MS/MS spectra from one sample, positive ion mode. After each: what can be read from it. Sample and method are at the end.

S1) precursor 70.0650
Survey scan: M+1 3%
strong (>30%): 70.0650 [C4H8N+ precursor]
weak (<5%): 41.0386 [C3H5+ loss of CH3N] 43.0542 [C3H7+ loss of HCN] 68.0492
Ion formula C4H8N+; adduct and structure open. May be an in-source fragment. RT 13.2 min. CE 50.

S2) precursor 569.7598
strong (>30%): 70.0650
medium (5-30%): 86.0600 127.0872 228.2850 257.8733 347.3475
Fragments with one fitting formula: 86.0600 C4H8NO+, 70.0650 C4H8N+. Possible markers: 70.0650 (proline immonium). Formula: undetermined. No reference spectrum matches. The spectrum may be mixed. RT 13.2 min. CE 50.

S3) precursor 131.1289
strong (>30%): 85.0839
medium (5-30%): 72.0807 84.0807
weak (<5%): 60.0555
Likely Agmatine, N=C(N)NCCCCN (C5H14N4, [M+H]+). Some main peaks are unassigned, so the spectrum may be mixed. The spectrum may be mixed. RT 13.2 min. CE 50.

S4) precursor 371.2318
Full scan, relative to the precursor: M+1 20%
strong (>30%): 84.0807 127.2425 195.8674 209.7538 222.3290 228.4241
Best ion formula, uncertain: C22H31N2O3+. This scan alone may not settle the call. Some main peaks are unassigned, so the spectrum may be mixed. RT 13.3 min. CE 50.

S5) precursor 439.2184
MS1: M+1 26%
strong (>30%): 84.0806 [C5H10N+] 130.0862 [C6H12NO2+] 136.0754 [C8H10NO+]
medium (5-30%): 84.0443 [C4H6NO+] 91.0542 [C7H7+] 102.0549 [C4H8NO2+] 119.0491 [C8H7O+] 129.1019 [C6H13N2O+] 147.1128 [C6H15N2O2+] 258.1443 [C11H20N3O4+ loss of C9H11NO3] 265.1181 [C13H17N2O4+ loss of C7H14N2O3] 276.1568
weak (<5%): 60.0005 157.0965 202.0877 240.1359
Likely Tyr-Glu-Lys, NCCCCC(NC(=O)C(CCC(=O)O)NC(=O)C(N)Cc1ccc(O)cc1)C(=O)O or a close isomer (C20H30N4O7, [M+H]+). Class: Polypeptides. RT 13.3 min. CE 50.
Ranked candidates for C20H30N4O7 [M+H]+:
- Tyr-Glu-Lys, NCCCCC(NC(=O)C(CCC(=O)O)NC(=O)C(N)Cc1ccc(O)cc1)C(=O)O, p=71%
- other, p=29%

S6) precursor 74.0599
strong (>30%): 56.0493 [C3H6N+ loss of H2O] 57.0334 [C3H5O+ loss of NH3] 74.0599 [C3H8NO+ precursor]
weak (<5%): 63.0552 68.5292
Ion C3H8NO+, likely [M+H]+ of C3H7NO; structure open. RT 13.3 min. CE 50.
Ranked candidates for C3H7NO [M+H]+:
- Propanamide, CCC(N)=O, p=8%
- N-Methylacetamide, CNC(C)=O, p=8%
- 2-aminoprop-2-en-1-ol, C=C(N)CO, p=8%
- Aminoacetone, CC(=O)CN, p=8%
- Acetone oxime, CC(C)=NO, p=7%
- other, p=61%

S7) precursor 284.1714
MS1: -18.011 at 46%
strong (>30%): 84.0805 [C5H10N+] 110.0711 [C5H8N3+ loss of C7H14N2O3] 156.0764 [C6H10N3O2+ loss of C6H12N2O]
medium (5-30%): 74.9241 81.1062 141.8486 210.2417
Likely lysylhistidine, NCCCCC(N)C(=O)NC(Cc1cnc[nH]1)C(=O)O or a close isomer (C12H21N5O3, [M+H]+). Class: Carboxylic acids and derivatives. RT 13.3 min. CE 50.
Ranked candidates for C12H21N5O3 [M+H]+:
- lysylhistidine, NCCCCC(N)C(=O)NC(Cc1cnc[nH]1)C(=O)O, p=71%
- other, p=29%

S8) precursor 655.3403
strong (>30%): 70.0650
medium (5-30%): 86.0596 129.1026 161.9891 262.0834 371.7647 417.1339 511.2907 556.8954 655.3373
Fragments with one fitting formula: 86.0596 C4H8NO+, 70.0650 C4H8N+. Possible markers: 70.0650 (proline immonium). Formula: undetermined. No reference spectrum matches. RT 13.3 min. CE 50.

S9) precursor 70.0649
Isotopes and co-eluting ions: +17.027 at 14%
strong (>30%): 70.0650 [C4H8N+ precursor]
weak (<5%): 41.0385 [C3H5+ loss of CH3N] 43.0541 [C3H7+ loss of HCN] 68.0493
Ion formula C4H8N+; adduct and structure open. May be an in-source fragment. RT 13.3 min. CE 50.

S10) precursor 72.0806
strong (>30%): 55.0541 [C4H7+ loss of NH3] 72.0806 [C4H10N+ precursor]
medium (5-30%): 57.0572
weak (<5%): 53.0384
Ion formula C4H10N+; adduct and structure open. May be an in-source fragment. RT 13.3 min. CE 50.

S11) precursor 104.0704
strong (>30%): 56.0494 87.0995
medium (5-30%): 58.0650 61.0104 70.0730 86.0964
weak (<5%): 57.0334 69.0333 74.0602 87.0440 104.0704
Ion C4H10NO2+, likely [M+H]+ of C4H9NO2; structure open. Some main peaks are unassigned, so the spectrum may be mixed. The spectrum may be mixed. RT 13.3 min. CE 50.

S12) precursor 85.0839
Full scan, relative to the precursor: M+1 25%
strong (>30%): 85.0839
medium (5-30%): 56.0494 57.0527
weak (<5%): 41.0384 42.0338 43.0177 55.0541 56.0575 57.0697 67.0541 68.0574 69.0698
Ion formula C5H10N+; adduct and structure open. The selected precursor is its M+1 isotope peak. RT 13.3 min. CE 50.

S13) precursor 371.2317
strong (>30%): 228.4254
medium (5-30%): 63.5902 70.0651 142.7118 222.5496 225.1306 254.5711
Best ion formula, uncertain: C22H31N2O3+. This scan alone may not settle the call. Some main peaks are unassigned, so the spectrum may be mixed. RT 13.3 min. CE 50.

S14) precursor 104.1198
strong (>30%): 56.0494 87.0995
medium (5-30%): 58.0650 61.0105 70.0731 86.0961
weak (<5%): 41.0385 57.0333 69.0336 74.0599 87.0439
Fragments with one fitting formula: 58.0650 C3H8N+. Formula: undetermined. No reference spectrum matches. The spectrum may be mixed. RT 13.3 min. CE 50.

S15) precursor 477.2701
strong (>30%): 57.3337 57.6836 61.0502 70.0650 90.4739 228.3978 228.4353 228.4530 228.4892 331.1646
Best ion formula, uncertain: C24H37N4O6+. Some main peaks are unassigned, so the spectrum may be mixed. RT 13.3 min. CE 50.

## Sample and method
Instrument: Thermo Orbitrap Exploris 240
Run type: pooled QC
Run details: material: Bacterial cells
Study: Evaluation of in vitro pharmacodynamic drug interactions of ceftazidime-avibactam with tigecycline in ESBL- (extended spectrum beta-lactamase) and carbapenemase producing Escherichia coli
